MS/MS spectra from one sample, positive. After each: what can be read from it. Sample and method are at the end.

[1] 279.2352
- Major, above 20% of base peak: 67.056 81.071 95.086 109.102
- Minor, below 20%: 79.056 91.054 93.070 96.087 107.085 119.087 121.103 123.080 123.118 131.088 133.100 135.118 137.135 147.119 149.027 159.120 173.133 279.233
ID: Likely the lipid FA 18:3 (C18H30O2, [M+H]+). Confidence 0.81. RT = 7.7 min.
Peak assignments: 279.233 C18H31O2+ precursor; 135.118 C10H15+; 133.100 C10H13+; 123.118 C9H15+; 123.080 C8H11O+; 121.103 C9H13+; 119.087 C9H11+; 109.102 C8H13+; 107.085 C8H11+; 95.086 C7H11+; 93.070 C7H9+; 91.054 C7H7+; 81.071 C6H9+; 79.056 C6H7+; 67.056 C5H7+

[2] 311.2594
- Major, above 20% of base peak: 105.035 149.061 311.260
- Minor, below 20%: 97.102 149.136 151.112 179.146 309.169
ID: Candidate ion formulas, none certain: C19H35O3+ (score 0.77, explains 84%). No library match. RT = 7.7 min

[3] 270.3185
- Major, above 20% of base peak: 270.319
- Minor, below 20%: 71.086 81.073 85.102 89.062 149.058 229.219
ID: Ion formula C18H40N+; adduct and structure open. Class: Organonitrogen compounds. This scan alone may not settle the call. Confidence 0.96. RT = 7.7 min.
Peak assignments: 270.319 C18H40N+ precursor; 85.102 C6H13+; 71.086 C5H11+

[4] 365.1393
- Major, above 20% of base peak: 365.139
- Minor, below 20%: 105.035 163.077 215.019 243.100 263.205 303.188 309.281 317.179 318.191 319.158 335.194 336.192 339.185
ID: Tentative composition C20H22NaO5+. This scan alone may not settle the call. RT = 7.7 min

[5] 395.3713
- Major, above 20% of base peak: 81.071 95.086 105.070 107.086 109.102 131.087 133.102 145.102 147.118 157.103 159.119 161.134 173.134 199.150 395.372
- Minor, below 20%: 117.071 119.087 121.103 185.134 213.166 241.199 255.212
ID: Likely formula C29H50O2 ([M+H-2H2O]+, ion C29H47+). Class: Steroids and steroid derivatives. Confidence 0.90. RT = 7.8 min.
Peak assignments: 395.372 C29H47+ precursor; 255.212 C19H27+; 213.166 C16H21+; 199.150 C15H19+; 185.134 C14H17+; 173.134 C13H17+; 161.134 C12H17+; 159.119 C12H15+; 157.103 C12H13+; 147.118 C11H15+; 145.102 C11H13+; 133.102 C10H13+; 131.087 C10H11+; 121.103 C9H13+; 119.087 C9H11+; 117.071 C9H9+; 109.102 C8H13+; 107.086 C8H11+; 105.070 C8H9+; 95.086 C7H11+; 81.071 C6H9+

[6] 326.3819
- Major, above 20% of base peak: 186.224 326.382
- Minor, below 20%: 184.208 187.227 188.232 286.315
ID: [M]+ of C22H48N; a weak lead is Didecyl-dimethylammonium, CCCCCCCCCC[N+](C)(C)CCCCCCCCCC or something close to it. This scan alone may not settle the call. Confidence 0.64. RT = 7.8 min.
Peak assignments: 326.382 C22H48N+ precursor; 186.224 C12H28N+; 184.208 C12H26N+
Candidates for C22H48N [M]+, with the chance of each: Didecyl-dimethylammonium, CCCCCCCCCC[N+](C)(C)CCCCCCCCCC 64%; dimethyl-bis(8-methylnonyl)azanium, CC(C)CCCCCCC[N+](C)(C)CCCCCCCC(C)C 3%; something else 33%

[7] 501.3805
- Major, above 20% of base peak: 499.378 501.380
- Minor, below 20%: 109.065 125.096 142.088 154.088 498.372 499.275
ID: Tentative composition C26H54NaO7+. Another ion of the same compound would help confirm this. RT = 7.9 min

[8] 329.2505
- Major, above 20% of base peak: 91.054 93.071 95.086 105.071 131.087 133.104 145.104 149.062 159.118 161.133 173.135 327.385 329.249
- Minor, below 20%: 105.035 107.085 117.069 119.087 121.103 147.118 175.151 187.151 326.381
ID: Tentative composition C22H33O2+. Confidence 0.80. RT = 8.0 min.
Peak assignments: 329.249 C22H33O2+ precursor; 187.151 C14H19+; 173.135 C13H17+; 161.133 C12H17+; 159.118 C12H15+; 149.062 C9H9O2+; 147.118 C11H15+; 131.087 C10H11+; 121.103 C9H13+; 119.087 C9H11+; 117.069 C9H9+; 107.085 C8H11+; 105.071 C8H9+; 105.035 C7H5O+; 95.086 C7H11+; 93.071 C7H9+; 91.054 C7H7+

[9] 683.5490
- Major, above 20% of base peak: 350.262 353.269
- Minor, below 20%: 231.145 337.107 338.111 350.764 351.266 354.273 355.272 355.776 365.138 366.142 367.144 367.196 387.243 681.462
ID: Ion formula C38H76NaO8+; adduct and structure open. This scan alone may not settle the call. Confidence 0.97. RT = 8.0 min

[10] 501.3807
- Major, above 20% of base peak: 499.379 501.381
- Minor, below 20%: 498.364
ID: Tentative composition C26H54NaO7+. Another ion of the same compound would help confirm this. RT = 8.0 min

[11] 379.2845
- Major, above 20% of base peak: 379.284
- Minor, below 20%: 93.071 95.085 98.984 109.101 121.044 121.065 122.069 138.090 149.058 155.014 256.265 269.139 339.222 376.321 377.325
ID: Tentative composition C23H39O4+. This scan alone may not settle the call. Confidence 0.69. RT = 8.1 min.
Peak assignments: 379.284 C23H39O4+ precursor; 121.065 C8H9O+; 109.101 C8H13+; 95.085 C7H11+; 93.071 C7H9+

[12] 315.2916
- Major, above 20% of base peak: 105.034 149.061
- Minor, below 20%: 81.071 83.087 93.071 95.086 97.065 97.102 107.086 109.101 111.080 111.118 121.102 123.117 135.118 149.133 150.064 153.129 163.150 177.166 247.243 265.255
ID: Tentative composition C19H39O3+. Another ion of the same compound would help confirm this. RT = 8.2 min

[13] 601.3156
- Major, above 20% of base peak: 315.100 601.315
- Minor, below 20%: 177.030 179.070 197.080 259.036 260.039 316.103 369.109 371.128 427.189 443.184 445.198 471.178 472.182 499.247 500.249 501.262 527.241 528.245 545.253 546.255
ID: Likely formula C28H51O10P ([M+Na]+, ion C28H51NaO10P+). This scan alone may not settle the call. Confidence 0.79. RT = 8.2 min.
Peak assignments: 601.315 C28H51NaO10P+ precursor; 545.253 C24H43NaO10P+ loss of C4H8; 527.241 C24H41NaO9P+ loss of C4H10O; 471.178 C20H33NaO9P+; 443.184 C19H33NaO8P+

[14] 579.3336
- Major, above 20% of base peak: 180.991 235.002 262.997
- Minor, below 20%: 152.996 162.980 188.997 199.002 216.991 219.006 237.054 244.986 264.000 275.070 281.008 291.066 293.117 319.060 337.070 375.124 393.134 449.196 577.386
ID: Likely formula C28H51O10P ([M+H]+, ion C28H52O10P+). This scan alone may not settle the call. Confidence 0.77. RT = 8.3 min.
Peak assignments: 449.196 C20H34O9P+; 393.134 C16H26O9P+; 244.986 C8H6O7P+; 216.991 C7H6O6P+; 180.991 C4H6O6P+; 162.980 C4H4O5P+; 152.996 C3H6O5P+
Candidates for C28H51O10P [M+H]+, with the chance of each: CCCCOC(=O)CC(C(=O)OCCCC)P(=O)(OCCCC)C(CC(=O)OCCCC)C(=O)OCCCC (in silico) 13%; something else 87%

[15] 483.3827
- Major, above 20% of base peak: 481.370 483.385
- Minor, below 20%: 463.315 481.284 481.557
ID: Ion formula C30H52NaO3+; adduct and structure open. This scan alone may not settle the call. RT = 8.3 min

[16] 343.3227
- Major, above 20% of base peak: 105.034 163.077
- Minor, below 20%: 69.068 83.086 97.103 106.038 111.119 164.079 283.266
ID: Ion formula C21H43O3+; adduct and structure open. RT = 8.5 min

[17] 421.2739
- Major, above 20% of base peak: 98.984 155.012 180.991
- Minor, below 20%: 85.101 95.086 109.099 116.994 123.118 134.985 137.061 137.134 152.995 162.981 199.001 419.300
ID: Candidate ion formulas, none certain: C21H42O6P+ (score 0.61, explains 88%). Top candidate: [M+H]+ of C21H41O6P. Assuming C21H42O6P+: assigned ions: 180.991 C4H6O6P+, 162.981 C4H4O5P+, 152.995 C3H6O5P+, 137.134 C10H17+, 137.061 C8H9O2+, 134.985 C3H4O4P+, 123.118 C9H15+, 98.984 H4O4P+, 95.086 C7H11+, 85.101 C6H13+. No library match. RT = 8.5 min

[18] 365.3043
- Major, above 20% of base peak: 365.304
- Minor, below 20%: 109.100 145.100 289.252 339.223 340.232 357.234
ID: Ion formula C21H42NaO3+; adduct and structure open. Another ion of the same compound would help confirm this. RT = 8.5 min

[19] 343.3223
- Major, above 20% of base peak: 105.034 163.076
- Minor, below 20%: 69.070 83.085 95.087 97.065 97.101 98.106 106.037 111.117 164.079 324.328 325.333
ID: Ion formula C21H43O3+; adduct and structure open. RT = 8.5 min

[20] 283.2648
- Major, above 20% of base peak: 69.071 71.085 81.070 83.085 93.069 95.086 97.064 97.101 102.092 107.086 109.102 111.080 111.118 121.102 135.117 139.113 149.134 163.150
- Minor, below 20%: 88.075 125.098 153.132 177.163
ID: Likely formula C18H34O2 ([M+H]+, ion C18H35O2+). Confidence 0.84. RT = 8.6 min.
Peak assignments: 149.134 C11H17+; 139.113 C9H15O+; 135.117 C10H15+; 125.098 C8H13O+; 121.102 C9H13+; 111.118 C8H15+; 111.080 C7H11O+; 109.102 C8H13+; 107.086 C8H11+; 97.101 C7H13+; 97.064 C6H9O+; 95.086 C7H11+; 93.069 C7H9+; 83.085 C6H11+; 81.070 C6H9+; 71.085 C5H11+; 69.071 C5H9+

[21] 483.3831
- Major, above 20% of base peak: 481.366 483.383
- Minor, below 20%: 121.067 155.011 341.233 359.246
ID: Tentative composition C30H52NaO3+. RT = 8.6 min

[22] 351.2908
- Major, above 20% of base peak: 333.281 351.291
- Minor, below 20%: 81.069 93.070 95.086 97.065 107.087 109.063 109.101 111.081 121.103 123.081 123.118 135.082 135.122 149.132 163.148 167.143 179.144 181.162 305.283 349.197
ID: [M+H]+ of C22H38O3; a weak lead is 3,4-Dimethyl-5-pentyl-2-furanundecanoic acid, CCCCCc1oc(CCCCCCCCCCC(=O)O)c(C)c1C or something close to it. Confidence 0.51. RT = 8.7 min.
Peak assignments: 351.291 C22H39O3+ precursor; 333.281 C22H37O2+ loss of H2O; 305.283 C21H37O+ loss of CH2O2; 179.144 C12H19O+; 167.143 C11H19O+; 163.148 C12H19+; 149.132 C11H17+; 135.082 C9H11O+; 123.118 C9H15+; 123.081 C8H11O+; 121.103 C9H13+; 111.081 C7H11O+; 109.101 C8H13+; 109.063 C7H9O+; 107.087 C8H11+; 97.065 C6H9O+; 95.086 C7H11+; 93.070 C7H9+; 81.069 C6H9+
Candidates for C22H38O3 [M+H]+, with the chance of each: 3,4-Dimethyl-5-pentyl-2-furanundecanoic acid, CCCCCc1oc(CCCCCCCCCCC(=O)O)c(C)c1C 41%; 11-(5-hexyl-4-methylfuran-2-yl)undecanoic acid, CCCCCCc1oc(CCCCCCCCCCC(=O)O)cc1C 4%; something else 55%

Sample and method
Organism or sample type: Homo sapiens
Instrument: maXis
Study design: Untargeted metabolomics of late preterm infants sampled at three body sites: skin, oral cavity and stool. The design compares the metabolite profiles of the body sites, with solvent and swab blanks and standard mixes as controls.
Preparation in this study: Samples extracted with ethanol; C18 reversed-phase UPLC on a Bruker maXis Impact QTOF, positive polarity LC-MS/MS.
Material: feces
Method: C18 RP-UPLC maXis Impact positive mode
Clinical group: healthy late preterm infant
Repository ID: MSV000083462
